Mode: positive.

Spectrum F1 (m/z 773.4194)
#1 86.096: 328
#2 120.080: 312
#3 127.087: 958 (C6H11N2O+)
#4 129.102: 246
#5 143.118: 1067 (C7H15N2O+)
#6 155.081: 1339 (C7H11N2O2+)
#7 159.092: 199
#8 159.113: 223
#9 166.086: 125
#10 171.077: 475 (C7H11N2O3+)
#11 171.113: 511 (C8H15N2O2+)
#12 198.124: 339
#13 217.133: 206
#14 229.155: 370
#15 240.135: 1496 (C11H18N3O3+)
#16 252.135: 334
#17 258.145: 627 (C11H20N3O4+)
#18 263.139: 6235 (C14H19N2O3+)
#19 268.165: 121
#20 270.145: 228
#21 294.181: 199
#22 302.150: 315
#23 311.209: 151
#24 320.161: 2047
#25 329.217: 128
#26 337.188: 180
#27 339.203: 635
#28 371.209: 186
#29 399.223: 506
#30 417.214: 9999
#31 433.209: 602
#32 472.220: 330
#33 516.281: 243
#34 642.339: 127
#35 756.375: 203
#36 773.415: 906 (precursor)
Annotation: C37H57N8O10+; most likely C37H56N8O10 as [M+H]+. No structure assigned. Class: Carboxylic acids and derivatives. Retention time: 5.1 min.

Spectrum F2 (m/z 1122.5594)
#1 122.832: 67
#2 341.149: 60
#3 359.206: 148
#4 484.277: 164
#5 501.253: 154
#6 502.264: 145
#7 527.294: 320
#8 599.280: 151
#9 603.329: 92
#10 616.306: 225
#11 639.327: 82
#12 655.321: 431
#13 683.316: 107
#14 701.325: 65
#15 728.390: 104
#16 746.381: 124
#17 771.414: 216
#18 780.373: 81
#19 798.377: 102
#20 843.396: 128
#21 860.425: 185
#22 865.457: 1905
#23 893.452: 93
#24 911.462: 207
#25 962.500: 116
#26 964.531: 61
#27 989.517: 58
#28 990.513: 73
#29 1007.528: 445 (C54H71N8O11+)
#30 1008.514: 1327
#31 1017.553: 118
#32 1033.545: 2668
#33 1061.542: 160 (C54H74N10NaO11+ (loss of CH3NO2))
#34 1078.566: 158 (C54H77N11NaO11+ (loss of CO2))
#35 1105.529: 3066 (C55H74N10NaO13+ (loss of NH3))
#36 1122.557: 9999 (precursor)
Annotation: Tentatively CCC(C)C(NC(=O)C1CCCN1C(=O)CNC(=O)C1CCCN1C(=O)C(Cc1ccccc1)NC(=O)C1CCCN1C(=O)C(Cc1ccc(O)cc1)NC(=O)C(N)C(C)C)C(=O)N1CCCC1C(=O)NC(CC(N)=O)C(=O)O or a related isomer (C55H77N11O13, [M+Na]+). Class: Carboxylic acids and derivatives. This ion alone may not settle the call. Retention time: 5.2 min.

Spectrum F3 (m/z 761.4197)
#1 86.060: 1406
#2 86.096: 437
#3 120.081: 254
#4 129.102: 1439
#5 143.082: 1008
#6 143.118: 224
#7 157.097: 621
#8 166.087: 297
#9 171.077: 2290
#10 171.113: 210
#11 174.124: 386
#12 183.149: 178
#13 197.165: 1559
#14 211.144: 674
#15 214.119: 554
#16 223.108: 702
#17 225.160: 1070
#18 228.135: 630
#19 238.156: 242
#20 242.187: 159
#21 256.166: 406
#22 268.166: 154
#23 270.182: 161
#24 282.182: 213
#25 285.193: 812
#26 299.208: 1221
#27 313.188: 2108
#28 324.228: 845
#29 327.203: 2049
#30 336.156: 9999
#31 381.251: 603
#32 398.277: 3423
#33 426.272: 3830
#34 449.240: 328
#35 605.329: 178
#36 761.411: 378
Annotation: By mass alone: 171.077 C7H11N2O3+, 157.097 C7H13N2O2+, 143.082 C6H11N2O2+, 129.102 C6H13N2O+, 86.060 C4H8NO+. Formula: undetermined. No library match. Retention time: 5.2 min.

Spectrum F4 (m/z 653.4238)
#1 84.081: 1788 (C5H10N+)
#2 86.096: 7026 (C5H12N+)
#3 98.060: 2612 (C5H8NO+)
#4 120.081: 1804 (C8H10N+)
#5 126.055: 1423 (C6H8NO2+)
#6 129.102: 945 (C6H13N2O+)
#7 146.096: 790 (C10H12N+)
#8 171.113: 1638 (C8H15N2O2+)
#9 181.098: 2103 (C9H13N2O2+)
#10 183.150: 9999 (C10H19N2O+)
#11 187.145: 1985 (C9H19N2O2+)
#12 199.108: 2356 (C9H15N2O3+)
#13 211.145: 6010 (C11H19N2O2+)
#14 215.139: 1173 (C10H19N2O3+)
#15 233.129: 1847 (C13H17N2O2+)
#16 243.150: 1233 (C15H19N2O+)
#17 245.187: 1575 (C12H25N2O3+)
#18 261.124: 983 (C14H17N2O3+)
#19 278.151: 1374
#20 294.182: 2097 (C15H24N3O3+)
#21 296.162: 2385
#22 308.198: 924
#23 312.193: 1307
#24 365.218: 861
#25 381.251: 1485
#26 391.236: 1583
#27 409.247: 3498
#28 426.204: 1438
#29 427.262: 975
#30 443.288: 4323
#31 455.267: 832
#32 494.335: 1105
#33 504.319: 1282 (C26H42N5O5+)
#34 522.329: 4311 (C26H44N5O6+)
#35 540.340: 9770 (C26H46N5O7+)
#36 653.419: 4548 (precursor)
Annotation: Tentatively CCC(C)C(N)C(=O)N1CCCC1C(=O)NC(C(=O)N1CCCC1C(=O)NC(C(=O)NC(CC(C)C)C(=O)O)C(C)CC)C(C)O or a related isomer (C32H56N6O8, [M+H]+). Class: Polypeptides. Retention time: 5.2 min.

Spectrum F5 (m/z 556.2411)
#1 72.081: 5854 (C4H10N+)
#2 84.081: 1076 (C5H10N+)
#3 86.096: 518 (C5H12N+)
#4 89.107: 3044 (C4H13N2+)
#5 120.080: 147
#6 127.086: 145
#7 129.102: 4794 (C6H13N2O+)
#8 137.023: 194
#9 183.149: 171
#10 200.176: 134
#11 215.140: 133
#12 217.202: 1028 (C10H25N4O+)
#13 229.155: 357
#14 265.119: 1490 (C13H17N2O4+)
#15 287.103: 332
#16 324.154: 123
#17 335.209: 259
#18 336.191: 223
#19 353.218: 9999 (C17H29N4O4+)
#20 556.240: 514 (precursor)
Annotation: C27H34N5O8+; most likely C27H33N5O8 as [M+H]+. No structure assigned. Retention time: 5.2 min.

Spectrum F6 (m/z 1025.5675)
#1 120.081: 1438 (C8H10N+)
#2 126.055: 296
#3 148.060: 242
#4 167.118: 293
#5 171.149: 194
#6 181.097: 203
#7 195.113: 373
#8 209.092: 260
#9 217.134: 1206 (C13H17N2O+)
#10 233.165: 296
#11 245.110: 338
#12 245.129: 1020 (C14H17N2O2+)
#13 342.181: 2235 (C19H24N3O3+)
#14 355.161: 585
#15 356.146: 233
#16 358.212: 846 (C20H28N3O3+)
#17 373.174: 281
#18 375.240: 302
#19 425.220: 206
#20 427.271: 1323 (C24H35N4O3+)
#21 453.213: 311
#22 455.266: 2553
#23 472.292: 1256
#24 486.270: 795
#25 554.333: 403
#26 555.329: 698
#27 583.325: 4826
#28 653.402: 576
#29 654.397: 388
#30 682.392: 975
#31 730.379: 235
#32 753.466: 349
#33 781.460: 4331
#34 810.404: 274
#35 827.429: 9999
#36 1025.561: 2685 (precursor)
Annotation: Ion formula probably C50H77N10O13+. Retention time: 5.2 min.

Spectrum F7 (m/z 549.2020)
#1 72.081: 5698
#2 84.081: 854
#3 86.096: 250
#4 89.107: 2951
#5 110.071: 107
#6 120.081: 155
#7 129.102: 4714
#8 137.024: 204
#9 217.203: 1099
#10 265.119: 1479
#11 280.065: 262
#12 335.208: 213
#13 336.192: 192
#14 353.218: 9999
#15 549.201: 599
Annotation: By mass alone: 129.102 C6H13N2O+, 89.107 C4H13N2+, 84.081 C5H10N+, 72.081 C4H10N+. Formula candidates: C25H33N4O8S+, score 0.13. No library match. Retention time: 5.2 min.

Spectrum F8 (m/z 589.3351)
#1 84.081: 2683 (C5H10N+)
#2 86.096: 760 (C5H12N+)
#3 120.081: 363
#4 127.087: 4104 (C6H11N2O+)
#5 129.102: 255
#6 143.118: 1844 (C7H15N2O+)
#7 147.113: 140
#8 155.081: 2164 (C7H11N2O2+)
#9 166.086: 333
#10 171.113: 514 (C8H15N2O2+)
#11 173.092: 112
#12 197.165: 126
#13 198.113: 289
#14 214.119: 155
#15 217.134: 233
#16 224.092: 1620 (C11H14NO4+)
#17 225.160: 308
#18 228.135: 142
#19 252.171: 198
#20 254.151: 108
#21 263.139: 9999 (C14H19N2O3+)
#22 270.182: 274
#23 274.155: 116
#24 283.129: 605
#25 297.194: 110
#26 299.208: 358
#27 302.151: 270
#28 303.134: 243
#29 320.161: 5522 (C16H22N3O4+)
#30 327.203: 441 (C15H27N4O4+)
#31 370.199: 173
#32 396.261: 154
#33 419.229: 1089 (C21H31N4O5+)
#34 424.257: 126
#35 506.213: 553
#36 589.335: 254 (precursor)
Annotation: Ion formula probably C29H45N6O7+. This ion alone may not settle the call. Retention time: 5.2 min.

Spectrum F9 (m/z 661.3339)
#1 84.081: 627 (C5H10N+)
#2 86.061: 455 (C4H8NO+)
#3 86.097: 1500 (C5H12N+)
#4 110.072: 283
#5 116.071: 246
#6 120.082: 602 (C8H10N+)
#7 127.087: 939 (C6H11N2O+)
#8 129.103: 338
#9 130.066: 205
#10 132.066: 265
#11 136.077: 2372 (C8H10NO+)
#12 143.118: 198
#13 155.083: 603
#14 159.093: 820
#15 169.135: 1499
#16 171.078: 303
#17 183.151: 456
#18 188.072: 1456
#19 197.130: 703
#20 205.099: 1367
#21 217.135: 263
#22 229.158: 543
#23 233.131: 9999
#24 249.162: 190
#25 261.126: 6806 (C17H15N3+•)
#26 261.198: 474
#27 263.142: 392
#28 279.138: 253
#29 303.154: 193
#30 320.166: 256
#31 368.112: 232
#32 368.165: 2519 (C25H22NO2+)
#33 457.247: 252
#34 465.217: 6640 (C30H29N2O3+)
#35 548.254: 1348 (C34H34N3O4+)
#36 578.266: 2375
Annotation: Ion formula probably C35H45N6O7+. This ion alone may not settle the call. Retention time: 5.2 min.

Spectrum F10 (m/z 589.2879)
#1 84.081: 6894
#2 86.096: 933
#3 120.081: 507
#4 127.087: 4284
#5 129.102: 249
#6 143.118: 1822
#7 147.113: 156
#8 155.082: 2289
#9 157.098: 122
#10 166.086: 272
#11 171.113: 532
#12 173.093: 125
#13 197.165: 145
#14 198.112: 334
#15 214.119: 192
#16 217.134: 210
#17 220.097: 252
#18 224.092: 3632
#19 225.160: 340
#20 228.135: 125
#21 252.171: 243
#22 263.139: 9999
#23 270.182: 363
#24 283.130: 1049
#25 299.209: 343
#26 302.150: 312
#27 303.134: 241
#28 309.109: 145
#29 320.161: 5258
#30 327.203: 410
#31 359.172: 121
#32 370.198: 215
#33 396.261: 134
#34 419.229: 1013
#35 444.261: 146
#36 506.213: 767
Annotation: By mass alone: 171.113 C8H15N2O2+, 155.082 C7H11N2O2+, 143.118 C7H15N2O+, 127.087 C6H11N2O+, 120.081 C8H10N+, 86.096 C5H12N+, 84.081 C5H10N+. Formula candidates: C29H41N4O9+, score 0.10. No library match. Retention time: 5.2 min.

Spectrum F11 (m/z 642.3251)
#1 84.044: 897 (C4H6NO+)
#2 84.081: 1400 (C5H10N+)
#3 86.060: 1047 (C4H8NO+)
#4 86.096: 7519 (C5H12N+)
#5 101.071: 804 (C4H9N2O+)
#6 116.071: 939 (C5H10NO2+)
#7 120.081: 928 (C8H10N+)
#8 129.102: 660 (C6H13N2O+)
#9 130.050: 1902 (C5H8NO3+)
#10 130.065: 697 (C9H8N+)
#11 141.102: 1589 (C7H13N2O+)
#12 147.076: 3549 (C5H11N2O3+)
#13 159.092: 9999 (C10H11N2+)
#14 169.097: 2627 (C8H13N2O2+)
#15 170.101: 752
#16 187.087: 1730 (C11H11N2O+)
#17 197.092: 763 (C9H13N2O3+)
#18 240.171: 1750 (C12H22N3O2+)
#19 241.173: 1011
#20 260.160: 3808 (C11H22N3O4+)
#21 268.166: 919 (C13H22N3O3+)
#22 302.151: 956 (C16H20N3O3+)
#23 353.180: 678
#24 354.184: 1100
#25 355.180: 1622 (C24H23N2O+)
#26 356.160: 2939 (C19H22N3O4+)
#27 357.163: 3867
#28 383.172: 5580
#29 411.207: 1137
#30 412.208: 1227
#31 427.197: 1927 (C22H27N4O5+)
#32 428.201: 4201 (C17H28N6O7+•)
#33 496.254: 1031 (C26H34N5O5+)
#34 499.274: 1208 (C21H37N7O7+•)
#35 506.272: 3296 (C23H36N7O6+)
#36 527.270: 1041 (C22H37N7O8+•)
Annotation: Ion formula probably C31H44N7O8+. Retention time: 5.2 min.

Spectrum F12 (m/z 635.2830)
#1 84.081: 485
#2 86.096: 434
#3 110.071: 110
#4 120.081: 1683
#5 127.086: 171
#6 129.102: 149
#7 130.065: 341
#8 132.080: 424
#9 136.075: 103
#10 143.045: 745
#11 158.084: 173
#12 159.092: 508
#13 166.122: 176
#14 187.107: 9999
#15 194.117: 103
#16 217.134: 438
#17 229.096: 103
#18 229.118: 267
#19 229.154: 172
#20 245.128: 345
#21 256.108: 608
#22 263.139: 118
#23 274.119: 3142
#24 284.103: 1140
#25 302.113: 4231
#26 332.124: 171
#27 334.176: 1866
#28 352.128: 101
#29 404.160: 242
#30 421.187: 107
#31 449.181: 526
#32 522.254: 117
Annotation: By mass alone: 159.092 C10H11N2+, 143.045 C5H7N2O3+, 120.081 C8H10N+. Formula: undetermined. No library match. Retention time: 5.2 min.

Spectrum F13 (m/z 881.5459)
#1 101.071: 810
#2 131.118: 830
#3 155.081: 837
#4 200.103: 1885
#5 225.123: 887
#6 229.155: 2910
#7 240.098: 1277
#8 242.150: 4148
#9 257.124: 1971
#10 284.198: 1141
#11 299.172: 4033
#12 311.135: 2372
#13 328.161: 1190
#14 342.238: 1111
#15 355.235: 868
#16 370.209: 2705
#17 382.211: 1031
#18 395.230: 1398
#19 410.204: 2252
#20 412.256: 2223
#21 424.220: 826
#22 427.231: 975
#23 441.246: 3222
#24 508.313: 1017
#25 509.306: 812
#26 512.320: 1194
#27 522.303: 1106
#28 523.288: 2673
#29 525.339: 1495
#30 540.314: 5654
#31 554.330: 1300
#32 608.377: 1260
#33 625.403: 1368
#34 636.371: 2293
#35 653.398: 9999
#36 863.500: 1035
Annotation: By mass alone: 131.118 C6H15N2O+, 101.071 C4H9N2O+. Formula: undetermined. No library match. Retention time: 5.2 min.

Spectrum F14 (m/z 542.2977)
#1 72.081: 9999 (C4H10N+)
#2 73.084: 1384
#3 84.081: 2761 (C5H10N+)
#4 85.084: 452
#5 86.096: 2380 (C5H12N+)
#6 89.107: 1595 (C4H13N2+)
#7 126.128: 7397 (C8H16N+)
#8 127.131: 2978
#9 129.102: 978 (C6H13N2O+)
#10 136.039: 9901 (C7H6NO2+)
#11 137.043: 2771
#12 138.128: 1487 (C9H16N+)
#13 139.131: 702
#14 143.118: 812 (C7H15N2O+)
#15 143.154: 6005 (C8H19N2+)
#16 144.158: 2358
#17 162.055: 1025 (C9H8NO2+)
#18 183.150: 948 (C10H19N2O+)
#19 184.153: 478
#20 190.086: 5048 (C11H12NO2+)
#21 191.090: 2790
#22 219.113: 4792 (C12H15N2O2+)
#23 220.116: 3596
#24 226.123: 606 (C15H16NO+)
#25 273.160: 5644 (C16H21N2O2+)
#26 274.164: 6664
#27 320.170: 463
#28 382.141: 575 (C20H20N3O5+)
#29 383.144: 1119
#30 400.150: 517 (C20H22N3O6+)
#31 401.155: 817
#32 406.282: 1723 (C21H36N5O3+)
#33 407.285: 5278
#34 408.270: 616
#35 454.199: 538 (C24H28N3O6+ (loss of C4H12N2))
#36 455.201: 2163
Annotation: C28H40N5O6+; most likely C28H39N5O6 as [M+H]+. No structure assigned. A better scan would help confirm this. Retention time: 5.3 min.

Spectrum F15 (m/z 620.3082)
#1 84.081: 2558 (C5H10N+)
#2 86.060: 1126 (C4H8NO+)
#3 86.096: 1284 (C5H12N+)
#4 120.081: 9999 (C8H10N+)
#5 127.087: 424 (C6H11N2O+)
#6 129.102: 1701 (C6H13N2O+)
#7 136.076: 5927 (C8H10NO+)
#8 171.077: 707 (C7H11N2O3+)
#9 210.091: 544 (C14H12NO+)
#10 227.176: 520 (C12H23N2O2+)
#11 247.108: 892 (C13H15N2O3+)
#12 258.101: 360
#13 259.144: 480 (C15H19N2O2+)
#14 265.119: 354
#15 283.145: 881 (C17H19N2O2+)
#16 285.124: 442 (C16H17N2O3+)
#17 287.139: 4282 (C16H19N2O3+)
#18 292.130: 2396 (C14H18N3O4+)
#19 294.124: 511 (C17H16N3O2+)
#20 302.151: 415 (C16H20N3O3+)
#21 310.191: 379
#22 317.114: 515 (C16H17N2O5+)
#23 327.159: 735 (C20H23O4+)
#24 328.202: 687 (C19H26N3O2+)
#25 329.150: 2095 (C18H21N2O4+)
#26 330.218: 1478 (C19H28N3O2+)
#27 338.186: 1106 (C20H24N3O2+)
#28 340.130: 939 (C18H18N3O4+)
#29 356.197: 1833 (C20H26N3O3+)
#30 368.197: 663 (C21H26N3O3+)
#31 374.136: 669 (C18H20N3O6+)
#32 392.147: 337
#33 427.199: 402
#34 466.281: 672
#35 484.291: 2822 (C26H38N5O4+)
#36 620.307: 3784 (precursor)
Annotation: C33H42N5O7+; most likely C33H41N5O7 as [M+H]+. No structure assigned. Retention time: 5.3 min.

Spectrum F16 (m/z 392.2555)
#1 69.070: 485 (C5H9+)
#2 70.065: 191
#3 86.096: 8354 (C5H12N+)
#4 120.081: 9999 (C8H10N+)
#5 132.102: 151
#6 134.097: 244
#7 233.166: 5346 (C14H21N2O+)
#8 245.187: 327
#9 261.161: 475 (C15H21N2O2+)
Annotation: Tentatively Phe-Leu-Ile, CCC(C)C(NC(=O)C(CC(C)C)NC(=O)C(N)Cc1ccccc1)C(=O)O or a related isomer (C21H33N3O4, [M+H]+). Class: Polypeptides. Retention time: 5.3 min.

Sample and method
Organism: Burkholderia
Acquired on: Orbitrap ID-X
Extract: butanol
Method: Orbitrap ID-X LC-MS/MS
Medium: 2S4G
Project: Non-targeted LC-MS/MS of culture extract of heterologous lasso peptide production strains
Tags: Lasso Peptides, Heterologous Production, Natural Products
